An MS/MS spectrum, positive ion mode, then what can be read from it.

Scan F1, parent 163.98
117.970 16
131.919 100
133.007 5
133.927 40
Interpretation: Reads as inorganic or metal-containing ion. Observed at 898 s.

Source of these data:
Instrument: LTQ Orbitrap Velos (Thermo Scientific)
Study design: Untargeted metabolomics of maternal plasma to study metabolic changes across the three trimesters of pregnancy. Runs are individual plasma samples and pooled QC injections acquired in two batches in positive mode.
Sample: run type: pooled QC
Data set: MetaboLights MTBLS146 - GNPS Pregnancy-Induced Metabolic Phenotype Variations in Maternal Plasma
Keywords: Homo sapiens
MassIVE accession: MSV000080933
